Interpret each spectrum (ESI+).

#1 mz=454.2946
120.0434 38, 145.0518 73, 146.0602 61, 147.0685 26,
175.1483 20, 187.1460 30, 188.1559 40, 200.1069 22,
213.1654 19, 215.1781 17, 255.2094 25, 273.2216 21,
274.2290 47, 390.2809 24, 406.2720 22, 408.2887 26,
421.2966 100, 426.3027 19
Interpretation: Composition C28H40NO4+; not identified further. Elutes at 816 s.
Peaks:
- 120.0434 C7H6NO+
- 145.0518 C9H7NO+•
- 146.0602 C9H8NO+
- 147.0685 C9H9NO+•
- 175.1483 C13H19+
- 188.1559 C14H20+•
- 200.1069 C13H14NO+
- 215.1781 C16H23+
- 255.2094 C19H27+
- 273.2216 C19H29O+
- 274.2290 C19H30O+•
- 406.2720 C27H36NO2+
- 408.2887 C27H38NO2+

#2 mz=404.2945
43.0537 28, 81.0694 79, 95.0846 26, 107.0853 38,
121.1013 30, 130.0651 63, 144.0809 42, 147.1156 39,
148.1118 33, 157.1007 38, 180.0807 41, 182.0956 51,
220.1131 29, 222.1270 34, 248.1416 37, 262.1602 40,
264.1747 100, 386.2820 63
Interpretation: Composition C28H38NO+; not identified further. Likely class: Prenol lipids. A better scan would help confirm this. Elutes at 818 s.
Peaks:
- 43.0537 C3H7+
- 81.0694 C6H9+
- 95.0846 C7H11+
- 107.0853 C8H11+
- 121.1013 C9H13+
- 130.0651 C9H8N+
- 144.0809 C10H10N+
- 147.1156 C11H15+
- 148.1118 C10H14N+
- 157.1007 C12H13+
- 180.0807 C13H10N+
- 182.0956 C13H12N+
- 222.1270 C16H16N+
- 248.1416 C18H18N+
- 264.1747 C19H22N+
- 386.2820 C28H36N+

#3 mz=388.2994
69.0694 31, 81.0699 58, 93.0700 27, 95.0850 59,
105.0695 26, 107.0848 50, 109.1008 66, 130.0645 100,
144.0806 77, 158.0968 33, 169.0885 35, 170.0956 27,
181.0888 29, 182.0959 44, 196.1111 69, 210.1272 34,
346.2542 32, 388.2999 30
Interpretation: Ion formula probably C28H38N+. Elutes at 820 s.
Peaks:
- 69.0694 C5H9+
- 81.0699 C6H9+
- 93.0700 C7H9+
- 95.0850 C7H11+
- 105.0695 C8H9+
- 107.0848 C8H11+
- 109.1008 C8H13+
- 130.0645 C9H8N+
- 144.0806 C10H10N+
- 158.0968 C11H12N+
- 169.0885 C12H11N+•
- 170.0956 C12H12N+
- 181.0888 C13H11N+•
- 182.0959 C13H12N+
- 196.1111 C14H14N+
- 210.1272 C15H16N+
- 388.2999 C28H38N+ (precursor)

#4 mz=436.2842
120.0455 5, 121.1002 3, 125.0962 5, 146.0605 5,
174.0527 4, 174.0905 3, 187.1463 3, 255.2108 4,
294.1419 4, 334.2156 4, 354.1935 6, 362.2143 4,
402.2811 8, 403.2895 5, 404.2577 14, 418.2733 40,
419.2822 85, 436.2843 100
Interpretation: Ion formula probably C28H38NO3+. Elutes at 821 s.
Peaks:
- 125.0962 C8H13O+
- 146.0605 C9H8NO+
- 255.2108 C19H27+
- 334.2156 C23H28NO+
- 404.2577 C27H34NO2+
- 418.2733 C28H36NO2+
- 419.2822 C28H37NO2+•
- 436.2843 C28H38NO3+ (precursor)
Ranked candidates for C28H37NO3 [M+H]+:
- 0.10 21-O-deacetyl-696474, C=C1C(C)C2C(Cc3ccccc3)NC(=O)C23C(O)C=CC(C)CC(C)CC=CC3C1O
- 0.06 Diaporthichalasin D, CC1=C(C)C2C(Cc3ccccc3)NC(=O)C23C(O)C=CC(C)CC(C)CC=CC3C1O
- 0.04 phomopsichalasin F, CC1=CC2C=CCC(C)CC(C)C=CC(O)C23C(=O)NC(Cc2ccc(O)cc2)C3C1C
- 0.80 something else

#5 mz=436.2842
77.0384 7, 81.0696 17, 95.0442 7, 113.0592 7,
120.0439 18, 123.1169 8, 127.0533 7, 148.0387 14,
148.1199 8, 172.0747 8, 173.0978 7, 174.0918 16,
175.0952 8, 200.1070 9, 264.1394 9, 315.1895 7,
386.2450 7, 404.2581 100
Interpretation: Ion formula probably C28H38NO3+. Elutes at 821 s.
Peaks:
- 77.0384 C6H5+
- 81.0696 C6H9+
- 113.0592 C6H9O2+
- 120.0439 C7H6NO+
- 123.1169 C9H15+
- 127.0533 C10H7+
- 148.0387 C8H6NO2+
- 172.0747 C11H10NO+
- 174.0918 C11H12NO+
- 200.1070 C13H14NO+
- 386.2450 C27H32NO+
- 404.2581 C27H34NO2+

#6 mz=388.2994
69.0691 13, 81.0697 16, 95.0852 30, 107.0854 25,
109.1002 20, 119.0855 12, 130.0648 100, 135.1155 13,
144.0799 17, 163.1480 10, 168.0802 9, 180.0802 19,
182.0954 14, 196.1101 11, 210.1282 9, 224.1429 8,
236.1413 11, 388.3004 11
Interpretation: Ion formula probably C28H38N+. Elutes at 822 s.
Peaks:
- 69.0691 C5H9+
- 81.0697 C6H9+
- 95.0852 C7H11+
- 107.0854 C8H11+
- 109.1002 C8H13+
- 119.0855 C9H11+
- 130.0648 C9H8N+
- 144.0799 C10H10N+
- 163.1480 C12H19+
- 168.0802 C12H10N+
- 180.0802 C13H10N+
- 182.0954 C13H12N+
- 210.1282 C15H16N+
- 224.1429 C16H18N+
- 388.3004 C28H38N+ (precursor)

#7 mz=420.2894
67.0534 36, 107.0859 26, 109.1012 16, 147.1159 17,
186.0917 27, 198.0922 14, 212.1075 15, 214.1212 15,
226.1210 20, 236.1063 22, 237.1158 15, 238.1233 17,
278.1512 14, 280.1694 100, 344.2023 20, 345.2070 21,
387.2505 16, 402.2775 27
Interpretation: Ion formula probably C28H38NO2+. A better scan would help confirm this. Elutes at 823 s.
Peaks:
- 67.0534 C5H7+
- 107.0859 C8H11+
- 109.1012 C8H13+
- 147.1159 C11H15+
- 186.0917 C12H12NO+
- 212.1075 C14H14NO+
- 214.1212 C14H16NO+
- 226.1210 C15H16NO+
- 236.1063 C16H14NO+
- 238.1233 C16H16NO+
- 280.1694 C19H22NO+
- 345.2070 C24H27NO+•
- 402.2775 C28H36NO+

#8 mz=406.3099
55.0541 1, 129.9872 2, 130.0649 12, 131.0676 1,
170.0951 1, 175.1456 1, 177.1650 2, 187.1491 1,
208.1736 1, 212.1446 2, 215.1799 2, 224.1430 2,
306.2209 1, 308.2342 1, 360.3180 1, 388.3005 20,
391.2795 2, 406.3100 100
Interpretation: Likely formula C28H39NO ([M+H]+, ion C28H40NO+). Elutes at 824 s.
Peaks:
- 55.0541 C4H7+
- 130.0649 C9H8N+
- 170.0951 C12H12N+
- 215.1799 C16H23+
- 224.1430 C16H18N+
- 306.2209 C22H28N+
- 388.3005 C28H38N+
- 406.3100 C28H40NO+ (precursor)
Ranked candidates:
- 0.19 Nominine, C=C1CCC2(C)C(C)CCC(O)C2(CCC=C(C)C)C1Cc1c[nH]c2ccccc12 as [M+H]+
- 0.09 Thiersindole A, CC(C)C1=CCC2(C)C(O)CCC3C(C)(Cc4c[nH]c5ccccc45)C(C)CCC132 as [M+H]+
- 0.06 Thiersindole B, CC(C)=C1CCC2(C)C(O)CCC3C(C)(Cc4c[nH]c5ccccc45)C(C)CCC132 as [M+H]+
- 0.04 CC(C)=CCCC1(C)OC1CCC(C)=CCCC(C)=CCc1c[nH]c2ccccc12 as [M+H]+
- 0.03 Penicilindole A, CC(C)=CCCC12C(O)CCC(C)C1(C)CCC(C)(O)C2Cc1c[nH]c2ccccc12 as [M+H-H2O]+
- 0.59 something else

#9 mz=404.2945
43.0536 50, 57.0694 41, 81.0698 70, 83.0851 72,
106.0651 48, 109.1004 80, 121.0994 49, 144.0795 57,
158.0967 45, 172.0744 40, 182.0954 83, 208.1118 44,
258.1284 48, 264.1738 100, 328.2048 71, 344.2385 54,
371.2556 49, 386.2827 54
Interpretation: Likely formula C28H37NO ([M+H]+, ion C28H38NO+). Likely class: Prenol lipids. A better scan would help confirm this. Elutes at 825 s.
Peaks:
- 43.0536 C3H7+
- 57.0694 C4H9+
- 81.0698 C6H9+
- 83.0851 C6H11+
- 106.0651 C7H8N+
- 109.1004 C8H13+
- 158.0967 C11H12N+
- 172.0744 C11H10NO+
- 182.0954 C13H12N+
- 208.1118 C15H14N+
- 264.1738 C19H22N+
- 386.2827 C28H36N+
Ranked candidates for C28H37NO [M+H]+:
- 0.23 CC1=CCC(O)C23CC=C(C(C)C)C(c4c[nH]c5ccccc45)C2C(C)CCC13C
- 0.04 Dihydrotubingensin B, CC(C)C12CCC3(C)C(C)CCC(O)C3(CC1)C1=C2Cc2[nH]c3ccccc3c2C1
- 0.73 something else

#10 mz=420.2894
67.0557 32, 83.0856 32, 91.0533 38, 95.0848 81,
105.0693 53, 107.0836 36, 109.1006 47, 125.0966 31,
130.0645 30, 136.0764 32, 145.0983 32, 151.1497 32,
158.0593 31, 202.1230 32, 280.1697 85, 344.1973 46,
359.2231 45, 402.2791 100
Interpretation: Composition C28H38NO2+; not identified further. A better scan would help confirm this. Elutes at 825 s.
Peaks:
- 83.0856 C6H11+
- 91.0533 C7H7+
- 95.0848 C7H11+
- 105.0693 C8H9+
- 109.1006 C8H13+
- 125.0966 C8H13O+
- 130.0645 C9H8N+
- 136.0764 C8H10NO+
- 158.0593 C10H8NO+
- 202.1230 C13H16NO+
- 280.1697 C19H22NO+
- 359.2231 C25H29NO+•
- 402.2791 C28H36NO+

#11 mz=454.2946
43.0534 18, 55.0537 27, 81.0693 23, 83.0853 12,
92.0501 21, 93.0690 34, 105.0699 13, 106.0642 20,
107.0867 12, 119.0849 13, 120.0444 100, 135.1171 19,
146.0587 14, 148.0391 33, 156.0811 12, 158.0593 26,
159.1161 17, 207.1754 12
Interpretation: Ion formula probably C28H40NO4+. Elutes at 825 s.
Peaks:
- 43.0534 C3H7+
- 55.0537 C4H7+
- 81.0693 C6H9+
- 83.0853 C6H11+
- 92.0501 C6H6N+
- 93.0690 C7H9+
- 105.0699 C8H9+
- 106.0642 C7H8N+
- 119.0849 C9H11+
- 120.0444 C7H6NO+
- 135.1171 C10H15+
- 148.0391 C8H6NO2+
- 156.0811 C11H10N+
- 158.0593 C10H8NO+
- 159.1161 C12H15+

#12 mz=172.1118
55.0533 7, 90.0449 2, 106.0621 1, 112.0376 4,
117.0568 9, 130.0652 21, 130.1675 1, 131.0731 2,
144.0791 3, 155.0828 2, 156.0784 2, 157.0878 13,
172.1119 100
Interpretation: Composition C12H14N+; not identified further. A better scan would help confirm this. Elutes at 827 s.
Peaks:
- 55.0533 C4H7+
- 117.0568 C8H7N+•
- 130.0652 C9H8N+
- 131.0731 C9H9N+•
- 157.0878 C11H11N+•
- 172.1119 C12H14N+ (precursor)

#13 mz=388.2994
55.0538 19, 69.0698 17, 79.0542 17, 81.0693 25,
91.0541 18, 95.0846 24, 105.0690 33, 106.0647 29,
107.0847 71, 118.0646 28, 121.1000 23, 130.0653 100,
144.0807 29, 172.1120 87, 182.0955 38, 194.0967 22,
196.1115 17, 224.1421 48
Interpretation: Composition C28H38N+; not identified further. A better scan would help confirm this. Elutes at 828 s.
Peaks:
- 55.0538 C4H7+
- 69.0698 C5H9+
- 79.0542 C6H7+
- 81.0693 C6H9+
- 91.0541 C7H7+
- 95.0846 C7H11+
- 105.0690 C8H9+
- 106.0647 C7H8N+
- 107.0847 C8H11+
- 118.0646 C8H8N+
- 121.1000 C9H13+
- 130.0653 C9H8N+
- 144.0807 C10H10N+
- 172.1120 C12H14N+
- 182.0955 C13H12N+
- 194.0967 C14H12N+
- 196.1115 C14H14N+
- 224.1421 C16H18N+

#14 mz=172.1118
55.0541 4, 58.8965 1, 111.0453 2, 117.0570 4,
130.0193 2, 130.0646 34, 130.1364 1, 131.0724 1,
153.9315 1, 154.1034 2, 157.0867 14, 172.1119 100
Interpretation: Likely formula C12H13N ([M+H]+, ion C12H14N+). A better scan would help confirm this. Elutes at 828 s.
Peaks:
- 55.0541 C4H7+
- 117.0570 C8H7N+•
- 130.0646 C9H8N+
- 172.1119 C12H14N+ (precursor)
Ranked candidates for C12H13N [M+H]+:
- 0.16 3-(2-methylprop-1-enyl)-1H-indole, CC(C)=Cc1c[nH]c2ccccc12
- 0.84 something else

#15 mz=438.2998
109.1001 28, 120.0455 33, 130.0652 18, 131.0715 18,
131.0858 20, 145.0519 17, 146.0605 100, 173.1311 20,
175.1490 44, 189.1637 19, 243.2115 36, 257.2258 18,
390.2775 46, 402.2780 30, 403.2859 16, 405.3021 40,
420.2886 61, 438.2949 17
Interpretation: Ion formula probably C28H40NO3+. Elutes at 829 s.
Peaks:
- 109.1001 C8H13+
- 130.0652 C9H8N+
- 131.0858 C10H11+
- 145.0519 C9H7NO+•
- 146.0605 C9H8NO+
- 189.1637 C14H21+
- 243.2115 C18H27+
- 257.2258 C19H29+
- 390.2775 C27H36NO+
- 402.2780 C28H36NO+
- 403.2859 C28H37NO+•
- 420.2886 C28H38NO2+
- 438.2949 C28H40NO3+ (precursor)
Ranked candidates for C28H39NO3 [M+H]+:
- 0.19 Terpendole e, CC(C)(O)C1CC(O)C2(C)C(CCC3(C)C2CCC2Cc4c([nH]c5ccccc45)C23C)O1
- 0.81 something else

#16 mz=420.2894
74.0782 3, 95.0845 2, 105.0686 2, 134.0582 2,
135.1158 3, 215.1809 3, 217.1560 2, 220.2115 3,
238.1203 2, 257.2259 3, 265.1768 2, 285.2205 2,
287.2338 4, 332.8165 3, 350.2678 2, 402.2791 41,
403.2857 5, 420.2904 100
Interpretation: Likely formula C28H37NO2 ([M+H]+, ion C28H38NO2+). Elutes at 829 s.
Peaks:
- 95.0845 C7H11+
- 135.1158 C10H15+
- 257.2259 C19H29+
- 285.2205 C20H29O+
- 402.2791 C28H36NO+
- 403.2857 C28H37NO+•
- 420.2904 C28H38NO2+ (precursor)

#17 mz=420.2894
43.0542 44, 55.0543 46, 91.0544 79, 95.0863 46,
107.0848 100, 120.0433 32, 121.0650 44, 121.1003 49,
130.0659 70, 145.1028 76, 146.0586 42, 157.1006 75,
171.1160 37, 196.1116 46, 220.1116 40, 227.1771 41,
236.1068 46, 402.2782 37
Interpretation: Likely formula C28H37NO2 ([M+H]+, ion C28H38NO2+). A better scan would help confirm this. Elutes at 829 s.
Peaks:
- 43.0542 C3H7+
- 55.0543 C4H7+
- 91.0544 C7H7+
- 95.0863 C7H11+
- 107.0848 C8H11+
- 120.0433 C7H6NO+
- 121.0650 C8H9O+
- 121.1003 C9H13+
- 157.1006 C12H13+
- 171.1160 C13H15+
- 196.1116 C14H14N+
- 220.1116 C16H14N+
- 236.1068 C16H14NO+
- 402.2782 C28H36NO+

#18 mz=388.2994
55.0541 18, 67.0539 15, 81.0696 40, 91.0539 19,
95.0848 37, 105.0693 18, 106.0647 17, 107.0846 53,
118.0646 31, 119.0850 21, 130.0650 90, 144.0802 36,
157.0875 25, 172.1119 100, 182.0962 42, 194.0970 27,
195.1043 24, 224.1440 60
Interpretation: Composition C28H38N+; not identified further. A better scan would help confirm this. Elutes at 830 s.
Peaks:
- 55.0541 C4H7+
- 67.0539 C5H7+
- 81.0696 C6H9+
- 91.0539 C7H7+
- 95.0848 C7H11+
- 105.0693 C8H9+
- 106.0647 C7H8N+
- 107.0846 C8H11+
- 118.0646 C8H8N+
- 119.0850 C9H11+
- 130.0650 C9H8N+
- 144.0802 C10H10N+
- 157.0875 C11H11N+•
- 172.1119 C12H14N+
- 182.0962 C13H12N+
- 194.0970 C14H12N+
- 195.1043 C14H13N+•
- 224.1440 C16H18N+

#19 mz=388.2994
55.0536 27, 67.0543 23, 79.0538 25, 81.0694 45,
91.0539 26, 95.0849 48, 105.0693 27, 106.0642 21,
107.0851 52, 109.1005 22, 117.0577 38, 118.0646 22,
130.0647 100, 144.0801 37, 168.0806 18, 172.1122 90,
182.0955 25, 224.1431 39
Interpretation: Ion formula probably C28H38N+. A better scan would help confirm this. Elutes at 831 s.
Peaks:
- 55.0536 C4H7+
- 67.0543 C5H7+
- 79.0538 C6H7+
- 81.0694 C6H9+
- 91.0539 C7H7+
- 95.0849 C7H11+
- 105.0693 C8H9+
- 106.0642 C7H8N+
- 107.0851 C8H11+
- 109.1005 C8H13+
- 117.0577 C8H7N+•
- 118.0646 C8H8N+
- 130.0647 C9H8N+
- 144.0801 C10H10N+
- 168.0806 C12H10N+
- 172.1122 C12H14N+
- 182.0955 C13H12N+
- 224.1431 C16H18N+

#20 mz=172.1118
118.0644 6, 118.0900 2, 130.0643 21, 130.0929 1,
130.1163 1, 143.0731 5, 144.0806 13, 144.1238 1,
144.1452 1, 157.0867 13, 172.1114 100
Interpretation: Likely formula C12H13N ([M+H]+, ion C12H14N+). A better scan would help confirm this. Elutes at 831 s.
Peaks:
- 118.0644 C8H8N+
- 130.0643 C9H8N+
- 143.0731 C10H9N+•
- 144.0806 C10H10N+
- 172.1114 C12H14N+ (precursor)
Ranked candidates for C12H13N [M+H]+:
- 0.16 3-(2-methylprop-1-enyl)-1H-indole, CC(C)=Cc1c[nH]c2ccccc12
- 0.84 something else

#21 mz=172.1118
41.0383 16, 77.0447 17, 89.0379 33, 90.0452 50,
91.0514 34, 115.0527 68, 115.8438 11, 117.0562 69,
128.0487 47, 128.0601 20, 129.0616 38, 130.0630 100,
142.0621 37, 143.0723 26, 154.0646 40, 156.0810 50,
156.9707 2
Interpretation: Likely formula C12H13N ([M+H]+, ion C12H14N+). Some main peaks are unassigned, so the spectrum may be mixed. Elutes at 831 s.

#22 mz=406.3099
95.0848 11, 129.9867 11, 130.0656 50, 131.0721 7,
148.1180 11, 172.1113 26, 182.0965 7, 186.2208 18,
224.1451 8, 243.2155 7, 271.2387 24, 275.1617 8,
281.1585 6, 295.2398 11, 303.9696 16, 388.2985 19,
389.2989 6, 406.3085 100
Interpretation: Likely formula C28H39NO ([M+H]+, ion C28H40NO+). Elutes at 834 s.
Peaks:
- 95.0848 C7H11+
- 130.0656 C9H8N+
- 131.0721 C9H9N+•
- 172.1113 C12H14N+
- 182.0965 C13H12N+
- 186.2208 C12H28N+
- 295.2398 C22H31+
- 388.2985 C28H38N+
- 406.3085 C28H40NO+ (precursor)
Ranked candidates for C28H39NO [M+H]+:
- 0.19 Nominine, C=C1CCC2(C)C(C)CCC(O)C2(CCC=C(C)C)C1Cc1c[nH]c2ccccc12
- 0.07 CC(C)=CCCC1(C)C2=C(CCC1O)C(C)(Cc1c[nH]c3ccccc13)C(C)CC2
- 0.07 Thiersindole B, CC(C)=C1CCC2(C)C(O)CCC3C(C)(Cc4c[nH]c5ccccc45)C(C)CCC132
- 0.04 10,23-Dihydro-24,25-dehydroaflavinine, C=C(C)C1CCC23C(O)CCC(C)C2(C)CCC(C)C3C1c1c[nH]c2ccccc12
- 0.63 something else

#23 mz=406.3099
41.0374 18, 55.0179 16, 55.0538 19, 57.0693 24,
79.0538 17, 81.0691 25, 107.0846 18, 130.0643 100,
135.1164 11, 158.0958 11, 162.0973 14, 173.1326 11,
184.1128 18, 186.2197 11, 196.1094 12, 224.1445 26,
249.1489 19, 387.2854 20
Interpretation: Ion formula probably C28H40NO+. Elutes at 834 s.
Peaks:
- 55.0179 C3H3O+
- 55.0538 C4H7+
- 57.0693 C4H9+
- 79.0538 C6H7+
- 81.0691 C6H9+
- 107.0846 C8H11+
- 130.0643 C9H8N+
- 135.1164 C10H15+
- 158.0958 C11H12N+
- 173.1326 C13H17+
Ranked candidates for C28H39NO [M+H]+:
- 0.04 CC(C)=CCCC1(C)OC1CCC(C)=CCCC(C)=CCc1c[nH]c2ccccc12
- 0.04 Thiersindole A, CC(C)C1=CCC2(C)C(O)CCC3C(C)(Cc4c[nH]c5ccccc45)C(C)CCC132
- 0.03 CC(=CCCC(C)=CCc1c[nH]c2ccccc12)CCC=C(C)CCC1OC1(C)C
- 0.89 something else

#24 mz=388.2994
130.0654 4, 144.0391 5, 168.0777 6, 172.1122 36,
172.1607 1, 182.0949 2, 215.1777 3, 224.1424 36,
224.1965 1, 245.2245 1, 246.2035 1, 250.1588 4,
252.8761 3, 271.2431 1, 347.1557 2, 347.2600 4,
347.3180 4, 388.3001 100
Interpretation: Composition C28H38N+; not identified further. A better scan would help confirm this. Elutes at 835 s.
Peaks:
- 130.0654 C9H8N+
- 172.1122 C12H14N+
- 224.1424 C16H18N+
- 250.1588 C18H20N+
- 388.3001 C28H38N+ (precursor)

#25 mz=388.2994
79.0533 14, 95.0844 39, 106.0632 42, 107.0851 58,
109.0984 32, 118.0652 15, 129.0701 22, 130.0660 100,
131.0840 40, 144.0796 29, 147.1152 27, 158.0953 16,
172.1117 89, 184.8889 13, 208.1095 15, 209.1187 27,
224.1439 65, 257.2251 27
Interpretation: Composition C28H38N+; not identified further. A better scan would help confirm this. Elutes at 835 s.
Peaks:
- 79.0533 C6H7+
- 95.0844 C7H11+
- 107.0851 C8H11+
- 118.0652 C8H8N+
- 129.0701 C10H9+
- 144.0796 C10H10N+
- 158.0953 C11H12N+
- 172.1117 C12H14N+
- 209.1187 C15H15N+•
- 224.1439 C16H18N+
- 257.2251 C19H29+

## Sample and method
Organism or sample type: Aspergillus section Flavi
Mass spectrometer: Agilent Quadrupole Time-of-Flight LC/MS
Extract: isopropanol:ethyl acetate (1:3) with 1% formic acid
Material: agar culture plugs
Medium: Czapek yeast agar (CYA)
Time: 7 days
Project: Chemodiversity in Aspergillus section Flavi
